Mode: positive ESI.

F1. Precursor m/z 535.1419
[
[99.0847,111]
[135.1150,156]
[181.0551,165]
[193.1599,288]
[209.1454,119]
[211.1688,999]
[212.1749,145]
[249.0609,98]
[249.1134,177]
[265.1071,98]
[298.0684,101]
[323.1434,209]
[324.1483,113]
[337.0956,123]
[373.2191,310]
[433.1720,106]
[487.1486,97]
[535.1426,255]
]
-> Ion C23H28NaO13+, likely [M+Na]+ of C23H28O13; structure open. Another ion of the same compound would help confirm this. Estimated probability 0.76. RT 2.9 min.
Peak assignments: 193.1599 C13H21O+ | 249.1134 C14H17O4+ | 487.1486 C21H27O13+ (loss of C2HNa) | 535.1426 C23H28NaO13+ (precursor)

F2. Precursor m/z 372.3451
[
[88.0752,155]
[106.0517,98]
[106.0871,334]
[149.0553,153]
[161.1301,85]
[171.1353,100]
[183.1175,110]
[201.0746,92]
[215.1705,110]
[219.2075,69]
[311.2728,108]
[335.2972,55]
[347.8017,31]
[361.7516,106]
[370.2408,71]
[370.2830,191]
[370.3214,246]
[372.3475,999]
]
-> Low-mass fragments fit 106.0871 C4H12NO2+, 88.0752 C4H10NO+. No formula scored well. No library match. RT 7.3 min.

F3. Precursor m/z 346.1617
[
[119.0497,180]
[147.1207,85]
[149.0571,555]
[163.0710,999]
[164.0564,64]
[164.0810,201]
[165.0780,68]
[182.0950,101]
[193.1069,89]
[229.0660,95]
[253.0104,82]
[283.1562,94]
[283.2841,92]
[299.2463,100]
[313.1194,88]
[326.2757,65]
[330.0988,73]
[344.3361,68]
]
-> Tentative composition C19H24NO5+. A better scan would help confirm this. Some main peaks are unassigned, so the spectrum may be mixed. RT 5.8 min.

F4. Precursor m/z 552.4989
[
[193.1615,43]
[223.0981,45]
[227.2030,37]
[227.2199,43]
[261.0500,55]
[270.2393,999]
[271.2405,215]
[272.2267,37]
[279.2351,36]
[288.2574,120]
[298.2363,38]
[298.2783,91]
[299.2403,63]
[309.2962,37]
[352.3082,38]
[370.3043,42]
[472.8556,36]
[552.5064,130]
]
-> Ion formula C34H66NO4+; adduct and structure open. A better scan would help confirm this. Some main peaks are unassigned, so the spectrum may be mixed. RT 9.6 min.

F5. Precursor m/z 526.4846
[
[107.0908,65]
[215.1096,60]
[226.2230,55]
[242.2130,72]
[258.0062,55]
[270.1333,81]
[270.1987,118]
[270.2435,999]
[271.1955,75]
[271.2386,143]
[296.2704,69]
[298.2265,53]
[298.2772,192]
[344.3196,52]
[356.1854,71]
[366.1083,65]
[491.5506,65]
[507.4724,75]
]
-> Formula candidates: C32H64NO4+ 0.28. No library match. RT 9.5 min.

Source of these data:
Species: Homo sapiens
Mass spectrometer: maXis
Extract: 80% methanol
Treatment: decomposition of donor body outdoors
Method: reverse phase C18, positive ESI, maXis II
Material: skin swab
Clinical group: deceased
Data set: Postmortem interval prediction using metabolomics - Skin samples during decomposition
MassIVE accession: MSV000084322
